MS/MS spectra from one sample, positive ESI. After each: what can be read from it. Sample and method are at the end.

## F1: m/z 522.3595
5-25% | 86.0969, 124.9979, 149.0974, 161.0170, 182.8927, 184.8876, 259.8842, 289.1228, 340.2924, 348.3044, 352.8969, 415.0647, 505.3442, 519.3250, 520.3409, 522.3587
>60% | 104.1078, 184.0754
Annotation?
By mass alone: 104.1078 C5H14NO+, 86.0969 C5H12N+. No formula scored well. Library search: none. RT = 6.3 min

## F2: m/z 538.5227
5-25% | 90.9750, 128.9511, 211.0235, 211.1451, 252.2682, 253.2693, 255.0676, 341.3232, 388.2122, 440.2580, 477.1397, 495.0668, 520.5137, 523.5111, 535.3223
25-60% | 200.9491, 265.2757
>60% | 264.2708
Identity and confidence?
The ion is C34H68NO3+. A better scan would help confirm this. Much of the strong signal is not assigned to this ion. RT = 6.4 min

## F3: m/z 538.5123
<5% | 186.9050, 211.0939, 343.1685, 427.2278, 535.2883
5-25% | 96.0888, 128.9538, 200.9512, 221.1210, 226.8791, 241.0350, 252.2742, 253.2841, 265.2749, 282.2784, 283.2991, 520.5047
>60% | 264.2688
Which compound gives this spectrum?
Ranked ion formulas (unconfirmed): C36H64N3+ (score 0.09, explains 32%). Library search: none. RT = 6.5 min

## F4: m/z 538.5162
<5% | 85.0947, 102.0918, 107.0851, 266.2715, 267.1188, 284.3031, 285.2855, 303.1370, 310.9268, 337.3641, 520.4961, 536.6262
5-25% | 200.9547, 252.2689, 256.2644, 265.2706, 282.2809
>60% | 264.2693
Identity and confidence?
A weak lead: Cer 34:1;O2, C34H67NO3, [M+H]+. A better scan would help confirm this. RT = 6.6 min.
Annotated peaks: 264.2693: C18H34N+; 256.2644: C16H34NO+; 252.2689: C17H34N+

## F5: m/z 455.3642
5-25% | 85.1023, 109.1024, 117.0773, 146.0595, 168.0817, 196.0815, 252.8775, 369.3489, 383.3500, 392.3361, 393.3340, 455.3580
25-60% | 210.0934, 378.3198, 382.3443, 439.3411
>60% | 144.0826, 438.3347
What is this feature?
Ion formula probably C29H47N2O2+. A better scan would help confirm this. RT = 6.6 min

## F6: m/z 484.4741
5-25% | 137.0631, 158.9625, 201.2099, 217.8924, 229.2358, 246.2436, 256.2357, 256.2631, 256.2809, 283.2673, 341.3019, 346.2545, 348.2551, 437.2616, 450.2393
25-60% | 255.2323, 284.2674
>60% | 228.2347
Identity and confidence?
The ion is C30H62NO3+. A better scan would help confirm this. Much of the strong signal is not assigned to this ion. RT = 6.6 min

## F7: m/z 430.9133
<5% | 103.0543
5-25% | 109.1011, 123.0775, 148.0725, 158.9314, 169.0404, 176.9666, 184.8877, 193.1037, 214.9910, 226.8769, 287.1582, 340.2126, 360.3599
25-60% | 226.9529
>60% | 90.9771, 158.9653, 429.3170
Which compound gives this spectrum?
Reads as inorganic or metal-containing ion. RT = 6.7 min

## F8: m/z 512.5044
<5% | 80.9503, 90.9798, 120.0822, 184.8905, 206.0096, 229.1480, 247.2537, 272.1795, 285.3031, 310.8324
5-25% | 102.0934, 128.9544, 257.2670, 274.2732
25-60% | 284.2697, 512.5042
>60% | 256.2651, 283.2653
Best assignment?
The ion is C32H66NO3+. A better scan would help confirm this. RT = 6.7 min

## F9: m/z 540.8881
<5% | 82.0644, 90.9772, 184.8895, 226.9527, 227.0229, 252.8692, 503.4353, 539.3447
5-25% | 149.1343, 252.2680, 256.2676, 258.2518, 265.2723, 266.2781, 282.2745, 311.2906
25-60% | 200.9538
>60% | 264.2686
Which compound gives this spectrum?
Reads as inorganic or metal-containing ion. A better scan would help confirm this. RT = 6.7 min

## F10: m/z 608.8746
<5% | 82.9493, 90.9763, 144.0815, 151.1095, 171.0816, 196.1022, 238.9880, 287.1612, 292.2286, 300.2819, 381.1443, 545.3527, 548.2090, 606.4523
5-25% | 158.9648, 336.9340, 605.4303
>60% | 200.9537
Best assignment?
Reads as inorganic or metal-containing ion. A better scan would help confirm this. RT = 6.8 min

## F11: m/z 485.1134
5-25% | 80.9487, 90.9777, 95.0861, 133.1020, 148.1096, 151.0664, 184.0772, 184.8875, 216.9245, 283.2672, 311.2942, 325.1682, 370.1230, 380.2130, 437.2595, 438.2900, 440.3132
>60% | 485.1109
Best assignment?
By mass alone: 133.1020 C10H13+, 95.0861 C7H11+. No formula scored well. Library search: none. RT = 6.8 min

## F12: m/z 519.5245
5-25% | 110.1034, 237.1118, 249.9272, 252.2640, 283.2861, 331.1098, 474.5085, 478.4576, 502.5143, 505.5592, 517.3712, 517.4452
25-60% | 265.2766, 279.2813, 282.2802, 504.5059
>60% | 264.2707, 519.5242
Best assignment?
No formula scored well. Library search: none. RT = 6.8 min

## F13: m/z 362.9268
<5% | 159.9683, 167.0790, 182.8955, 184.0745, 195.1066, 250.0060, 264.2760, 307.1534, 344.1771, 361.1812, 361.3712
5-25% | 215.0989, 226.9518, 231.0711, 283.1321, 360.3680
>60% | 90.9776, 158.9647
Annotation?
Reads as inorganic or metal-containing ion. RT = 6.9 min

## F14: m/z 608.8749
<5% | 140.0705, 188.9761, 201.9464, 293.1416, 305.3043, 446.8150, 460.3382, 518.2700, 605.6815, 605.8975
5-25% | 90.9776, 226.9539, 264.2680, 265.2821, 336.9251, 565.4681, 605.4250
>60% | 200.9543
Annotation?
Reads as inorganic or metal-containing ion. A better scan would help confirm this. RT = 6.9 min

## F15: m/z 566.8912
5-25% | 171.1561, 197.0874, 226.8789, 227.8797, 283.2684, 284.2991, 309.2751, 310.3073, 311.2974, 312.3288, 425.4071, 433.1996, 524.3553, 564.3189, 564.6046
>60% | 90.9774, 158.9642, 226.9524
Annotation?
Reads as salt cluster ion (C8O8F12Na5+). A better scan would help confirm this. RT = 7.0 min

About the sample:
Acquired on: maXis
Medium: fecal culture medium with bile salts
Strain: Bifidobacterium sp. MSTE12
Method: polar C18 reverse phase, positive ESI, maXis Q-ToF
Run type: medium control
Time: 72 h anaerobic incubation
Extract: methanol
Project: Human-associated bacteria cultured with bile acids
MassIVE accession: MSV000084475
